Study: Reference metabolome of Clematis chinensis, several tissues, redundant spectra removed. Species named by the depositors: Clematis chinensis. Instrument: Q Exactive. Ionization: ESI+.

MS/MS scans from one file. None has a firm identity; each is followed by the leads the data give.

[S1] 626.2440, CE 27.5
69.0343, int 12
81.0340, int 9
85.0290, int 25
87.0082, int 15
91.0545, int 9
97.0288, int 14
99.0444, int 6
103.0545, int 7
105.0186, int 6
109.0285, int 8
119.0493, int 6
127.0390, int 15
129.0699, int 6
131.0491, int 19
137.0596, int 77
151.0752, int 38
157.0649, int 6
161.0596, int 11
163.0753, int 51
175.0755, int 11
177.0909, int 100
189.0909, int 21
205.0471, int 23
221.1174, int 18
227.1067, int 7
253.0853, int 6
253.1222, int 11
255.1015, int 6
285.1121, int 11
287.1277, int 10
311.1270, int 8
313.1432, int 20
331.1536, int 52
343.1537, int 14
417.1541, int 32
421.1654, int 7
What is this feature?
Ion C29H40NO14+, likely [M+NH4]+ of C29H36O14; structure open.
Peak assignments: 69.0343: C4H5O+ | 81.0340: C5H5O+ | 85.0290: C4H5O2+ | 87.0082: C3H3O3+ | 91.0545: C7H7+ | 97.0288: C5H5O2+ | 99.0444: C5H7O2+ | 103.0545: C8H7+ | 105.0186: C3H5O4+ | 109.0285: C6H5O2+ | 119.0493: C8H7O+ | 127.0390: C6H7O3+ | 129.0699: C10H9+ | 131.0491: C9H7O+ | 137.0596: C8H9O2+ | 151.0752: C9H11O2+ | 157.0649: C11H9O+ | 161.0596: C10H9O2+ | 163.0753: C10H11O2+ | 175.0755: C11H11O2+ | 177.0909: C11H13O2+ | 189.0909: C12H13O2+ | 221.1174: C13H17O3+ | 227.1067: C15H15O2+ | 253.0853: C16H13O3+ | 253.1222: C17H17O2+ | 255.1015: C16H15O3+ | 285.1121: C17H17O4+ | 287.1277: C17H19O4+ | 311.1270: C19H19O4+ | 313.1432: C19H21O4+ | 331.1536: C19H23O5+ | 343.1537: C20H23O5+ | 417.1541: C22H25O8+
Possible structures for C29H36O14 [M+NH4]+ (probability): COc1cc(C2Oc3c(OC)cc(CCCO)cc3C2COC2OC(COC(=O)CC(=O)O)C(O)C(O)C2O)ccc1O (in silico): 19% | other: 81%

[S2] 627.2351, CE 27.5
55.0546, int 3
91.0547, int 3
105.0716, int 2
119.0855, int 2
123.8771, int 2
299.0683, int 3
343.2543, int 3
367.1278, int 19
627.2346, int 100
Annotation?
By mass alone: 119.0855 C9H11+, 91.0547 C7H7+, 55.0546 C4H7+. No formula scored well. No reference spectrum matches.

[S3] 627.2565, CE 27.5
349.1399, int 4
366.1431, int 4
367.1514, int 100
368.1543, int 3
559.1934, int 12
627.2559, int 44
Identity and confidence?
Precursor loses C5H8 to 559.1934. Candidate ion formulas, none certain: C35H40NaO9+, score 0.34. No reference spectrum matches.

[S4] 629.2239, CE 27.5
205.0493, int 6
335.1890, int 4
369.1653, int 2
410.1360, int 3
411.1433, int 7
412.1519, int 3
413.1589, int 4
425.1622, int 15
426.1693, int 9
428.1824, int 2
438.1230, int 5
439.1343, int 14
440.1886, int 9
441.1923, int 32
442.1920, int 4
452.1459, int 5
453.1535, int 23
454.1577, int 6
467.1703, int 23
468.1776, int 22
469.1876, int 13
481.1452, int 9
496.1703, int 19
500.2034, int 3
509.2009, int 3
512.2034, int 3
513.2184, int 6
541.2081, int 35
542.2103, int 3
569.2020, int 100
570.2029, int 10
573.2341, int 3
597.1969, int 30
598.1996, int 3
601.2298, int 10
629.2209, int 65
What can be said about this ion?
Precursor loses CH4O to 597.1969, C2H4O2 to 569.2020, C6H10O5 to 467.1703. No formula scored well. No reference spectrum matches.

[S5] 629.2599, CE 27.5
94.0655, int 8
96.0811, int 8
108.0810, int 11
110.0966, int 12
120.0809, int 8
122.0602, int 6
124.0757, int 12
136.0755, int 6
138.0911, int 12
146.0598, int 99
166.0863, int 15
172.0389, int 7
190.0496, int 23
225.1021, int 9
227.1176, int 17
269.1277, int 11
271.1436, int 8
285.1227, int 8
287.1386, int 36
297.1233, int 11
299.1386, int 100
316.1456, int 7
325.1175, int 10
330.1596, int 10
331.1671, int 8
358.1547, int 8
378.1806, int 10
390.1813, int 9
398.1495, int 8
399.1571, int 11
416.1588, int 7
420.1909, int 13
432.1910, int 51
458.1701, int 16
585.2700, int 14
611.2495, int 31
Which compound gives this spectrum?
Precursor loses H2O to 611.2495, CO2 to 585.2700. By mass alone: 124.0757 C7H10NO+, 122.0602 C7H8NO+, 120.0809 C8H10N+, 110.0966 C7H12N+, 108.0810 C7H10N+, 96.0811 C6H10N+, 94.0655 C6H8N+. Candidate ion formulas, none certain: C34H37N4O8+, score 0.28. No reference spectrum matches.

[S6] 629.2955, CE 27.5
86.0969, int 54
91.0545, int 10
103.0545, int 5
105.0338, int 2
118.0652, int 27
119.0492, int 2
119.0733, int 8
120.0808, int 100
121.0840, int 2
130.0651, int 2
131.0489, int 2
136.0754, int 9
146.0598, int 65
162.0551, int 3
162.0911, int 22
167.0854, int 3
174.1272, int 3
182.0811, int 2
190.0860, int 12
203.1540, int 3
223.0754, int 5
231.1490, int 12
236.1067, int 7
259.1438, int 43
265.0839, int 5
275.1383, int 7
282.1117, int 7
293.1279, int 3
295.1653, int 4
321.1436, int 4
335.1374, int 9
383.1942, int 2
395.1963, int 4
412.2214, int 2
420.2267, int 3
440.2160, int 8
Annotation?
Ion C35H41N4O7+, likely [M+H]+ of C35H40N4O7; structure open. Likely class: Carboxylic acids and derivatives.
Peak assignments: 86.0969: C5H12N+ | 91.0545: C7H7+ | 103.0545: C8H7+ | 118.0652: C8H8N+ | 120.0808: C8H10N+ | 136.0754: C8H10NO+ | 146.0598: C9H8NO+ | 162.0911: C10H12NO+ | 190.0860: C11H12NO2+ | 223.0754: C15H11O2+ | 231.1490: C14H19N2O+ | 236.1067: C16H14NO+ | 259.1438: C15H19N2O2+ | 275.1383: C15H19N2O3+ | 321.1436: C16H21N2O5+

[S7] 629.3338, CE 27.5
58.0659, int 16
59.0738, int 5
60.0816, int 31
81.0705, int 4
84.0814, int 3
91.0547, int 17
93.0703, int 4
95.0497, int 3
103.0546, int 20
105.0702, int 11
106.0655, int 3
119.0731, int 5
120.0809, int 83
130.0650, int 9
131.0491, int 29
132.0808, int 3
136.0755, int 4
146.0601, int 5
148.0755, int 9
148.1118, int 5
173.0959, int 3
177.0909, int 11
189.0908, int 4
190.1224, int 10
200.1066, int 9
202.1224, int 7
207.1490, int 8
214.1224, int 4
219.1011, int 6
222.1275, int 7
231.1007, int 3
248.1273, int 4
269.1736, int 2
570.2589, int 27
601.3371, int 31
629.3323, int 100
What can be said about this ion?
By mass alone: 148.1118 C10H14N+, 130.0650 C9H8N+, 120.0809 C8H10N+, 105.0702 C8H9+, 103.0546 C8H7+, 91.0547 C7H7+, 60.0816 C3H10N+, 58.0659 C3H8N+. No formula scored well. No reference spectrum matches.

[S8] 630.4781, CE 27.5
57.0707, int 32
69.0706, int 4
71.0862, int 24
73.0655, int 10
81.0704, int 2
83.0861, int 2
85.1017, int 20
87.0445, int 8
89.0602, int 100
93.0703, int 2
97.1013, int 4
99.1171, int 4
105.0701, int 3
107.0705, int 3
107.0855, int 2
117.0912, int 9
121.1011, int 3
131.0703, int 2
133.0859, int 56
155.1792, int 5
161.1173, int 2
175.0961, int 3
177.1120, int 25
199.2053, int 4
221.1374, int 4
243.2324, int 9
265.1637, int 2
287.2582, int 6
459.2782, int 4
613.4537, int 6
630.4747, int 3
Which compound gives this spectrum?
Tentatively CCCCCCCCCCCOCCOCCOCCOCCOCCOCCOCCOCCOCCOCCO or a related isomer (C31H64O11, [M+NH4]+). Likely class: Organooxygen compounds.
Peak assignments: 57.0707: C4H9+ | 71.0862: C5H11+ | 73.0655: C4H9O+ | 85.1017: C6H13+ | 87.0445: C4H7O2+ | 89.0602: C4H9O2+ | 99.1171: C7H15+ | 117.0912: C6H13O2+ | 133.0859: C6H13O3+ | 155.1792: C11H23+ | 177.1120: C8H17O4+ | 199.2053: C13H27O+ | 243.2324: C15H31O2+ | 287.2582: C17H35O3+ | 613.4537: C31H65O11+ (loss of NH3) | 630.4747: precursor
Possible structures for C31H64O11 [M+NH4]+ (probability): CCCCCCCCCCCOCCOCCOCCOCCOCCOCCOCCOCCOCCOCCO: 59% | other: 41%

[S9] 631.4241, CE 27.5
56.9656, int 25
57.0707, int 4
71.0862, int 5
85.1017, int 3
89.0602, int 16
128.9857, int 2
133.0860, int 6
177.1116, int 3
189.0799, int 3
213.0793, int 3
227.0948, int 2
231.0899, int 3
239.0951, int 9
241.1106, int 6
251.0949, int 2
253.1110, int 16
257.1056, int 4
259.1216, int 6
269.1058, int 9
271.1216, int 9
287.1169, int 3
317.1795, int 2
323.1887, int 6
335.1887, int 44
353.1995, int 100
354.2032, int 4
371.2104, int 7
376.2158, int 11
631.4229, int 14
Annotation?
By mass alone: 133.0860 C6H13O3+, 89.0602 C4H9O2+. No formula scored well. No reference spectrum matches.

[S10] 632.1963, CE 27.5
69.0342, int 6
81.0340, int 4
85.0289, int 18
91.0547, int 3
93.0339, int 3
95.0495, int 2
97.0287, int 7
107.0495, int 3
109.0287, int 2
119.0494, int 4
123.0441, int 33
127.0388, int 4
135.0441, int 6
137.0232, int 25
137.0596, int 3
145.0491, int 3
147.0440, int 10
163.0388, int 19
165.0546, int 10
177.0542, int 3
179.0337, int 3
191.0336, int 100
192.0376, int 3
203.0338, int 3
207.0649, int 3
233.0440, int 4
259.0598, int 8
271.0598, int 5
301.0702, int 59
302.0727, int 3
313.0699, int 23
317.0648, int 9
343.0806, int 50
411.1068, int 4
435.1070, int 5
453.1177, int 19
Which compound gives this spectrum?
Tentatively O=C1CC(c2ccc(OC3OC(CO)C(O)C(O)C3O)c(O)c2)c2c(O)cc3c(c2O1)CC(O)C(c1ccc(O)c(O)c1)O3 or a related isomer (C30H30O14, [M+NH4]+). Likely class: Flavonoids.
Peak assignments: 69.0342: C4H5O+ | 85.0289: C4H5O2+ | 97.0287: C5H5O2+ | 119.0494: C8H7O+ | 123.0441: C7H7O2+ | 127.0388: C6H7O3+ | 135.0441: C8H7O2+ | 137.0232: C7H5O3+ | 147.0440: C9H7O2+ | 163.0388: C9H7O3+ | 165.0546: C9H9O3+ | 191.0336: C10H7O4+ | 259.0598: C14H11O5+ | 271.0598: C15H11O5+ | 301.0702: C16H13O6+ | 313.0699: C17H13O6+ | 317.0648: C16H13O7+ | 343.0806: C18H15O7+ | 411.1068: C22H19O8+ | 435.1070: C24H19O8+ | 453.1177: C24H21O9+
Possible structures for C30H30O14 [M+NH4]+ (probability): O=C1CC(c2ccc(OC3OC(CO)C(O)C(O)C3O)c(O)c2)c2c(O)cc3c(c2O1)CC(O)C(c1ccc(O)c(O)c1)O3: 7% | Cinchonain Id 7-glucoside, O=C1CC(c2ccc(O)c(O)c2)c2c(OC3OC(CO)C(O)C(O)C3O)cc3c(c2O1)CC(O)C(c1ccc(O)c(O)c1)O3: 6% | other: 87%

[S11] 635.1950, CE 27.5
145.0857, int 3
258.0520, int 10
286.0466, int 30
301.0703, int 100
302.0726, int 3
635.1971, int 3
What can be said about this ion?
Candidate ion formulas, none certain: C30H35O15+, score 0.58. Top candidate: [M+H]+ of C30H34O15. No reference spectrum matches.

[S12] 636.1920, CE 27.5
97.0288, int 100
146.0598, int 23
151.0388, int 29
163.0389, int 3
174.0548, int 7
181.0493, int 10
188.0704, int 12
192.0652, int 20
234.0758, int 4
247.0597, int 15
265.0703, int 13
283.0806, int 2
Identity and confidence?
Candidate ion formulas, none certain: C29H34NO15+, score 0.90. Top candidate: [M+NH4]+ of C29H30O15. Assuming C29H34NO15+: main product ions: 265.0703 C13H13O6+, 247.0597 C13H11O5+, 192.0652 C10H10NO3+, 188.0704 C11H10NO2+, 181.0493 C9H9O4+, 174.0548 C10H8NO2+, 151.0388 C8H7O3+, 97.0288 C5H5O2+. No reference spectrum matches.

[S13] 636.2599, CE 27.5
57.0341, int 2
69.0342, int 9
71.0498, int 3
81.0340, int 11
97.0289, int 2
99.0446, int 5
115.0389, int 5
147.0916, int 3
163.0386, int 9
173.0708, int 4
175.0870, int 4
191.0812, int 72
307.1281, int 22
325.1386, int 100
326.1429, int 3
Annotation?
By mass alone: 81.0340 C5H5O+, 69.0342 C4H5O+. Candidate ion formulas, none certain: C26H42N3O15+, score 0.08. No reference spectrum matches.

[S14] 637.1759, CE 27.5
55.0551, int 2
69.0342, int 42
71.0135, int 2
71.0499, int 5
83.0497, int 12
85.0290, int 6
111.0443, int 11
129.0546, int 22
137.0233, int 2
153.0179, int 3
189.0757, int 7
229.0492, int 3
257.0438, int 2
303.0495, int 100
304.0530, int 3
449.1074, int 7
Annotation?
Tentatively Quercetin 3-(4''-acetylrhamnoside) 7-rhamnoside, CC(=O)OC1C(C)OC(Oc2c(-c3ccc(O)c(O)c3)oc3cc(OC4OC(C)C(O)C(O)C4O)cc(O)c3c2=O)C(O)C1O or a related isomer (C29H32O16, [M+H]+). Likely class: Flavonoids.
Peak assignments: 69.0342: C4H5O+ | 71.0499: C4H7O+ | 83.0497: C5H7O+ | 85.0290: C4H5O2+ | 111.0443: C6H7O2+ | 129.0546: C6H9O3+ | 189.0757: C8H13O5+ | 303.0495: C15H11O7+ | 449.1074: C21H21O11+
Possible structures for C29H32O16 [M+H]+ (probability): Quercetin 3-(4''-acetylrhamnoside) 7-rhamnoside, CC(=O)OC1C(C)OC(Oc2c(-c3ccc(O)c(O)c3)oc3cc(OC4OC(C)C(O)C(O)C4O)cc(O)c3c2=O)C(O)C1O: 54% | other: 46%

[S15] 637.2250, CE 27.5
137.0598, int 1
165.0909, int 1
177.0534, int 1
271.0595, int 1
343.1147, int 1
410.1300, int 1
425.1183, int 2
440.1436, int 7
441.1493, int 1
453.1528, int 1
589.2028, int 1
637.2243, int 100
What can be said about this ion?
Tentatively COc1ccc(C(O)C(CO)Oc2c(OC)cc(C3OCC4C(c5cc(OC)c(O)c(OC)c5)OCC34)cc2OC)cc1O or a related isomer (C32H38O12, [M+Na]+). Likely class: Furanoid lignans.
Peak assignments: 137.0598: C8H9O2+ | 165.0909: C10H13O2+ | 271.0595: C15H11O5+ | 343.1147: C17H20NaO6+ | 440.1436: C22H25NaO8+• | 589.2028: C31H34NaO10+ (loss of CH4O2) | 637.2243: precursor
Possible structures for C32H38O12 [M+Na]+ (probability): buddlenol C, COc1cc(C(O)C(CO)Oc2c(OC)cc(C3OCC4C(c5cc(OC)c(O)c(OC)c5)OCC34)cc2OC)ccc1O: 30% | COc1cc(C(O)C(OC)Oc2c(OC)cc(C3OCC4C(c5cc(OC)c(O)c(OC)c5)OCC34)cc2OC)ccc1O: 11% | COc1cc(C2OCC3C(c4cc(OC)c(OC(CO)C(O)c5cccc(O)c5OC)c(OC)c4)OCC23)cc(OC)c1O: 7% | COc1ccc(C(O)C(CO)Oc2c(OC)cc(C3OCC4C(c5cc(OC)c(O)c(OC)c5)OCC34)cc2OC)cc1O: 7% | COc1cc(C(O)C(CO)Oc2c(OC)cc(C3OC(c4cc(OC)c(O)c(OC)c4)C4COCC34)cc2OC)ccc1O: 3% | other: 42%

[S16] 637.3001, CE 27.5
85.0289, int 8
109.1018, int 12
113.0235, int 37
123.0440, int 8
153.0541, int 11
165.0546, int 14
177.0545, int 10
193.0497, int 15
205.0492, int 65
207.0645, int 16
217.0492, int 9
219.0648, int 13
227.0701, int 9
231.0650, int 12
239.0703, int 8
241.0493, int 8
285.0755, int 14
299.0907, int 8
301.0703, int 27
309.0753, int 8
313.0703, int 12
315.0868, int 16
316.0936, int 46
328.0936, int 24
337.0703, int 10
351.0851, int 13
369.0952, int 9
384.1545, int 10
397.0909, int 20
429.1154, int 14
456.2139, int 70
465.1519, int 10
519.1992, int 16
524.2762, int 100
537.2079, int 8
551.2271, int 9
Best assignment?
Candidate ion formulas, none certain: C36H45O10+, score 0.76. Top candidate: [M+H]+ of C36H44O10. Assuming C36H45O10+: peaks explained: 551.2271 C31H35O9+, 397.0909 C21H17O8+, 351.0851 C20H15O6+, 337.0703 C19H13O6+, 315.0868 C17H15O6+, 313.0703 C17H13O6+, 309.0753 C18H13O5+, 301.0703 C16H13O6+, 299.0907 C17H15O5+, 285.0755 C16H13O5+, 241.0493 C14H9O4+, 239.0703 C15H11O3+, 231.0650 C13H11O4+, 227.0701 C14H11O3+, 219.0648 C12H11O4+, 217.0492 C12H9O4+, 207.0645 C11H11O4+, 205.0492 C11H9O4+, 193.0497 C10H9O4+, 177.0545 C10H9O3+, 165.0546 C9H9O3+, 153.0541 C8H9O3+, 123.0440 C7H7O2+, 113.0235 C5H5O3+, 109.1018 C8H13+, 85.0289 C4H5O2+. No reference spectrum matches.
